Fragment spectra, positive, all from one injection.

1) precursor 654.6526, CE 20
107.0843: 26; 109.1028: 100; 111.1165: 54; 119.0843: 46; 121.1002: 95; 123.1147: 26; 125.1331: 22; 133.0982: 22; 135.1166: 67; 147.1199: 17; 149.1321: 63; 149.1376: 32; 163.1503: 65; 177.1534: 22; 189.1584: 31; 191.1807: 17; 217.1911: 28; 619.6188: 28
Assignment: Small ions: 149.1321 C11H17+, 135.1166 C10H15+, 111.1165 C8H15+. It comes off at 7.0 min.

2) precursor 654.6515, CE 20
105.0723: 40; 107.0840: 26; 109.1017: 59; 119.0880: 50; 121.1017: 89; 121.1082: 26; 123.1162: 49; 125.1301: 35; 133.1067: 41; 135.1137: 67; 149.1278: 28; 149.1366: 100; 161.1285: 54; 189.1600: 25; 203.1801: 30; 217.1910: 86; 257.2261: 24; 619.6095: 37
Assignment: Small ions: 161.1285 C7H17N2O2+, 109.1017 C8H13+. It comes off at 7.1 min.

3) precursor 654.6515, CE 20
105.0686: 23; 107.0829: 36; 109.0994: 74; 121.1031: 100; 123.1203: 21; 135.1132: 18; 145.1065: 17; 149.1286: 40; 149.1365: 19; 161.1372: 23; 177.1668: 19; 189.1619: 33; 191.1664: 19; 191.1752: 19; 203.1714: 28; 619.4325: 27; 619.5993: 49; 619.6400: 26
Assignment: Small ions: 149.1286 C6H17N2O2+, 135.1132 C5H15N2O2+. It comes off at 7.1 min.

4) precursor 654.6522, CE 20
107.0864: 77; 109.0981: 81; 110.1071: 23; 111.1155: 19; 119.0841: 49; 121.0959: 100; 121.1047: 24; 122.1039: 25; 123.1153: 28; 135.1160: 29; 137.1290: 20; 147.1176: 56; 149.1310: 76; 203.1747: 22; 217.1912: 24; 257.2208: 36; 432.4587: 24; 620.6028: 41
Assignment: No annotation. It comes off at 7.1 min.

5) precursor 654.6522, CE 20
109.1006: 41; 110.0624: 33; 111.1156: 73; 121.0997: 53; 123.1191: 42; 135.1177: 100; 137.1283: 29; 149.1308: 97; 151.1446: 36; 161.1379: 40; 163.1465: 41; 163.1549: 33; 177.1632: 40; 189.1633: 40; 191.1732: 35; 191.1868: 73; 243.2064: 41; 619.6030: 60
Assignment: Small ions: 163.1549 C6H19N4O+. It comes off at 7.1 min.

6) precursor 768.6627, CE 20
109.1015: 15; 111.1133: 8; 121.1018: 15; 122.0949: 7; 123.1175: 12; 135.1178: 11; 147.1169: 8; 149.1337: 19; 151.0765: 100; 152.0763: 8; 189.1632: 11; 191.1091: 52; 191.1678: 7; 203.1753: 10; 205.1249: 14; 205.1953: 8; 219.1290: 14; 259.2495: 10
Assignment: Tentative composition C53H86NO2+. A better scan would help confirm this. It comes off at 7.1 min.

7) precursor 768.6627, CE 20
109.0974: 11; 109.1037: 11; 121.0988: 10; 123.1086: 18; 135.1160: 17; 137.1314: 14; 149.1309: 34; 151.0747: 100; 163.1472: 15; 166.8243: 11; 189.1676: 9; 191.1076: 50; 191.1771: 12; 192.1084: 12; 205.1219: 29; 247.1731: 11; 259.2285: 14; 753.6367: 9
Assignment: Likely formula C53H82O2 ([M+NH4]+, ion C53H86NO2+). Likely class: Prenol lipids. A better scan would help confirm this. It comes off at 7.1 min.
Assigned peaks: 135.1160: C10H15+ | 151.0747: C9H11O2+ | 163.1472: C12H19+ | 191.1076: C12H15O2+ | 205.1219: C13H17O2+ | 259.2285: C18H29N+•
Ranked candidates for C53H82O2 [M+NH4]+: plastochromanol 8, CC(C)=CCCC(C)=CCCC(C)=CCCC(C)=CCCC(C)=CCCC(C)=CCCC(C)=CCCC(C)=CCCC1(C)CCc2cc(O)c(C)c(C)c2O1, p=0.23 | plastoquinol-9, CC(C)=CCCC(C)=CCCC(C)=CCCC(C)=CCCC(C)=CCCC(C)=CCCC(C)=CCCC(C)=CCCC(C)=CCc1cc(O)c(C)c(C)c1O, p=0.10 | other, p=0.67

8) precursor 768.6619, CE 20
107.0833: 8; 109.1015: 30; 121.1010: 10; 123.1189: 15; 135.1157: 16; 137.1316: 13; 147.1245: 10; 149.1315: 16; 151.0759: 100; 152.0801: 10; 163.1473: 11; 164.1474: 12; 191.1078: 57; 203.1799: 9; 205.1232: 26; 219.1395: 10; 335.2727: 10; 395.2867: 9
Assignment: Likely formula C53H82O2 ([M+NH4]+, ion C53H86NO2+). Likely class: Prenol lipids. A better scan would help confirm this. It comes off at 7.1 min.
Assigned peaks: 109.1015: C8H13+ | 137.1316: C10H17+ | 149.1315: C11H17+ | 151.0759: C9H11O2+ | 163.1473: C12H19+ | 203.1799: C15H23+ | 205.1232: C13H17O2+ | 335.2727: C25H35+
Ranked candidates for C53H82O2 [M+NH4]+: plastochromanol 8, CC(C)=CCCC(C)=CCCC(C)=CCCC(C)=CCCC(C)=CCCC(C)=CCCC(C)=CCCC(C)=CCCC1(C)CCc2cc(O)c(C)c(C)c2O1, p=0.23 | plastoquinol-9, CC(C)=CCCC(C)=CCCC(C)=CCCC(C)=CCCC(C)=CCCC(C)=CCCC(C)=CCCC(C)=CCCC(C)=CCc1cc(O)c(C)c(C)c1O, p=0.10 | other, p=0.67

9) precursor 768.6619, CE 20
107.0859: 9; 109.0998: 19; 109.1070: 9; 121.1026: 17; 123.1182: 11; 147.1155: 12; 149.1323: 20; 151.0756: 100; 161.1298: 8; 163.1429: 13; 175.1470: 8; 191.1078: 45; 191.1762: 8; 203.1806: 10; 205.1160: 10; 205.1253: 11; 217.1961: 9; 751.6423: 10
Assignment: Tentative composition C53H86NO2+. A better scan would help confirm this. It comes off at 7.1 min.

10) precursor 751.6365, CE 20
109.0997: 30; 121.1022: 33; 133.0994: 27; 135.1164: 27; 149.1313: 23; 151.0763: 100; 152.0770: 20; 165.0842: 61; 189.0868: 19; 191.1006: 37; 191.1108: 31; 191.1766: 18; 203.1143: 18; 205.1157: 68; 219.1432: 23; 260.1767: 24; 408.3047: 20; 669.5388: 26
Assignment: Tentative composition C53H83O2+. Another ion of the same compound would help confirm this. Much of the strong signal is not assigned to this ion. It comes off at 7.1 min.

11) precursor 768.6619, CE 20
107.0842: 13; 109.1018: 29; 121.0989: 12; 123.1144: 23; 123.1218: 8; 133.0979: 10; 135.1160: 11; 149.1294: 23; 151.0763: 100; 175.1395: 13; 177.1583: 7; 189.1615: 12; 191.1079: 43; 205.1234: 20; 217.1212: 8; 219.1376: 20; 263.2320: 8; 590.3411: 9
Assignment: Tentative composition C53H86NO2+. A better scan would help confirm this. It comes off at 7.1 min.
Assigned peaks: 109.1018: C8H13+ | 135.1160: C10H15+ | 151.0763: C9H11O2+ | 219.1376: C14H19O2+

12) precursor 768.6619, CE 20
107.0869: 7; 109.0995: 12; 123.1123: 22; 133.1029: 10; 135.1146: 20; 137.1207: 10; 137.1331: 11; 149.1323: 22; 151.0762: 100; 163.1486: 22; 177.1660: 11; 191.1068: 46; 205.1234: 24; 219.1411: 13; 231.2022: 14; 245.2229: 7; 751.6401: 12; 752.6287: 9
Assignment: Tentative composition C53H86NO2+. A better scan would help confirm this. It comes off at 7.2 min.
Assigned peaks: 137.1331: C10H17+ | 149.1323: C11H17+ | 151.0762: C9H11O2+ | 163.1486: C12H19+ | 191.1068: C12H15O2+ | 751.6401: C53H83O2+ (NH3 lost)

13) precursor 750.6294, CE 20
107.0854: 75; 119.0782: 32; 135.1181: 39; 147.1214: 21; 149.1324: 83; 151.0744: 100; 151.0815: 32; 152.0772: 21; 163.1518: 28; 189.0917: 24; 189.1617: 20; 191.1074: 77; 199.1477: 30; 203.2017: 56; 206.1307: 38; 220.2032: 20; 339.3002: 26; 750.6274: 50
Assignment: Small ions: 149.1324 C11H17+, 107.0854 C8H11+. It comes off at 7.2 min.

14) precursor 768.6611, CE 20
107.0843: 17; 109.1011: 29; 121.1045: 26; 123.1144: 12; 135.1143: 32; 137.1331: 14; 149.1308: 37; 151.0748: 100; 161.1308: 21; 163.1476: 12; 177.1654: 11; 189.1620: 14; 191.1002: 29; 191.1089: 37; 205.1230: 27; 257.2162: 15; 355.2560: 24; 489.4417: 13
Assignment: Tentative composition C53H86NO2+. A better scan would help confirm this. It comes off at 7.2 min.

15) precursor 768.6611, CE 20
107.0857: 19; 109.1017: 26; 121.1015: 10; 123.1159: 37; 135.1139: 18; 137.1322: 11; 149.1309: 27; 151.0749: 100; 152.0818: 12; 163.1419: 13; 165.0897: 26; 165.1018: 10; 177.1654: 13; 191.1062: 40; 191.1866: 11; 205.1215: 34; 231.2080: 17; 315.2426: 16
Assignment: Tentative composition C53H86NO2+. A better scan would help confirm this. It comes off at 7.2 min.
Assigned peaks: 107.0857: C8H11+ | 109.1017: C8H13+ | 123.1159: C9H15+ | 137.1322: C10H17+ | 151.0749: C9H11O2+ | 191.1062: C12H15O2+ | 205.1215: C13H17O2+

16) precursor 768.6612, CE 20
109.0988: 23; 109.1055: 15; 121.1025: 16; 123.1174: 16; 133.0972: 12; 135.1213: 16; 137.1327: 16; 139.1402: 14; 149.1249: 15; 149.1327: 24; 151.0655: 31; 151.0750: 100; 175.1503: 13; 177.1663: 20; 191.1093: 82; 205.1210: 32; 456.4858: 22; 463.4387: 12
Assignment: Tentative composition C53H86NO2+. A better scan would help confirm this. Much of the strong signal is not assigned to this ion. It comes off at 7.2 min.

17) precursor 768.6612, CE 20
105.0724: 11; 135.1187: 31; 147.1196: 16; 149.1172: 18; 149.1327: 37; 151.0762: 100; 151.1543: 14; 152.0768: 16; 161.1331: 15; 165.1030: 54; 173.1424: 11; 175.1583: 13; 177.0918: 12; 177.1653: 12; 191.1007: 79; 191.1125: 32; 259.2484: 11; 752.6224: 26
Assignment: Tentative composition C53H86NO2+. A better scan would help confirm this. Much of the strong signal is not assigned to this ion. It comes off at 7.2 min.

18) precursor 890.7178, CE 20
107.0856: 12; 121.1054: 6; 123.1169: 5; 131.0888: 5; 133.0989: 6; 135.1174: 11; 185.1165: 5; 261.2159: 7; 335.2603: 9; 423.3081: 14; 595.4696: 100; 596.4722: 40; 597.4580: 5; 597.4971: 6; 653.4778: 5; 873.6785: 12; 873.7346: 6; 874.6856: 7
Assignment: Small ions: 135.1174 C10H15+, 123.1169 C9H15+, 107.0856 C8H11+. It comes off at 7.2 min.

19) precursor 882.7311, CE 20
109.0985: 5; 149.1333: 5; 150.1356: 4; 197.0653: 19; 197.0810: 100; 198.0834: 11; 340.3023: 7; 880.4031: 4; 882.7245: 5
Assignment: [M+NH4]+ of C59H92O4; best candidate, uncertain: Ubiquinol, COc1c(O)c(C)c(CC=C(C)CCC=C(C)CCC=C(C)CCC=C(C)CCC=C(C)CCC=C(C)CCC=C(C)CCC=C(C)CCC=C(C)CCC=C(C)C)c(O)c1OC. It comes off at 7.2 min.
Assigned peaks: 149.1333: C11H17+ | 197.0810: C10H13O4+ | 882.7245: C59H96NO4+ (precursor)
Ranked candidates for C59H92O4 [M+NH4]+: Ubiquinol, COc1c(O)c(C)c(CC=C(C)CCC=C(C)CCC=C(C)CCC=C(C)CCC=C(C)CCC=C(C)CCC=C(C)CCC=C(C)CCC=C(C)CCC=C(C)C)c(O)c1OC, p=0.69 | other, p=0.31

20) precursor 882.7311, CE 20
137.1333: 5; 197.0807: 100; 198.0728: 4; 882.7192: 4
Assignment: [M+NH4]+ of C59H92O4; best candidate, uncertain: Ubiquinol, COc1c(O)c(C)c(CC=C(C)CCC=C(C)CCC=C(C)CCC=C(C)CCC=C(C)CCC=C(C)CCC=C(C)CCC=C(C)CCC=C(C)CCC=C(C)C)c(O)c1OC. It comes off at 7.2 min.
Assigned peaks: 137.1333: C10H17+ | 197.0807: C10H13O4+
Ranked candidates for C59H92O4 [M+NH4]+: Ubiquinol, COc1c(O)c(C)c(CC=C(C)CCC=C(C)CCC=C(C)CCC=C(C)CCC=C(C)CCC=C(C)CCC=C(C)CCC=C(C)CCC=C(C)CCC=C(C)C)c(O)c1OC, p=0.70 | other, p=0.30

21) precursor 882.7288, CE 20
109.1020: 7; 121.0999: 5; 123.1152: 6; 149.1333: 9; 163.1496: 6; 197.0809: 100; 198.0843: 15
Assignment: Likely Ubiquinol, COc1c(O)c(C)c(CC=C(C)CCC=C(C)CCC=C(C)CCC=C(C)CCC=C(C)CCC=C(C)CCC=C(C)CCC=C(C)CCC=C(C)CCC=C(C)C)c(O)c1OC (C59H92O4, [M+NH4]+). It comes off at 7.2 min.
Assigned peaks: 109.1020: C8H13+ | 149.1333: C11H17+ | 197.0809: C10H13O4+ from *Cc1c(C)c(O)c(OC)c(OC)c1O
Ranked candidates for C59H92O4 [M+NH4]+: Ubiquinol, COc1c(O)c(C)c(CC=C(C)CCC=C(C)CCC=C(C)CCC=C(C)CCC=C(C)CCC=C(C)CCC=C(C)CCC=C(C)CCC=C(C)CCC=C(C)C)c(O)c1OC, p=0.71 | other, p=0.29

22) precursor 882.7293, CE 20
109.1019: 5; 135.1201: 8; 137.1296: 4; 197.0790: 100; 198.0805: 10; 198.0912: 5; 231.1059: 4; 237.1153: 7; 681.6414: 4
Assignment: Tentative composition C59H96NO4+. It comes off at 7.2 min.

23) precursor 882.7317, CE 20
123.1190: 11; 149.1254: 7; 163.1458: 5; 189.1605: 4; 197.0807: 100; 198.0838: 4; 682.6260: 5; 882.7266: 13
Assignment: [M+NH4]+ of C59H92O4; best candidate, uncertain: Ubiquinol, COc1c(O)c(C)c(CC=C(C)CCC=C(C)CCC=C(C)CCC=C(C)CCC=C(C)CCC=C(C)CCC=C(C)CCC=C(C)CCC=C(C)CCC=C(C)C)c(O)c1OC. It comes off at 7.3 min.
Assigned peaks: 197.0807: C10H13O4+
Ranked candidates for C59H92O4 [M+NH4]+: Ubiquinol, COc1c(O)c(C)c(CC=C(C)CCC=C(C)CCC=C(C)CCC=C(C)CCC=C(C)CCC=C(C)CCC=C(C)CCC=C(C)CCC=C(C)CCC=C(C)C)c(O)c1OC, p=0.68 | other, p=0.32

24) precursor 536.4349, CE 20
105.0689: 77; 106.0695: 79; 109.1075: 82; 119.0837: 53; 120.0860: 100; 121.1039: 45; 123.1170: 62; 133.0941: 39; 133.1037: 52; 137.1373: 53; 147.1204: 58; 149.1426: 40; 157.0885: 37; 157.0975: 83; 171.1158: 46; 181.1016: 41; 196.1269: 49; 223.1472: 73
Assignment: Tentative composition C40H55+. What was isolated is the M+1 isotope of that ion. It comes off at 7.3 min.

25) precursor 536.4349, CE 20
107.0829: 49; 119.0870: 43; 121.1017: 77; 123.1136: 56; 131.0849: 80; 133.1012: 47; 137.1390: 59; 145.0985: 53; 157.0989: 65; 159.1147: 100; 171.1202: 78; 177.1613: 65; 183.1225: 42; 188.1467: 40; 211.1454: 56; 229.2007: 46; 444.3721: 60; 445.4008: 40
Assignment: Small ions: 133.1012 C10H13+. It comes off at 7.3 min.

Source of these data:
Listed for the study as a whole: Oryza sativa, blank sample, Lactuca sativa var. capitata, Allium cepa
Acquired on: Waters Xevo G2 Q-Tof
Run details: tissue: leaf, stem; cultivar: White star; organism: Allium fistulosum
Title: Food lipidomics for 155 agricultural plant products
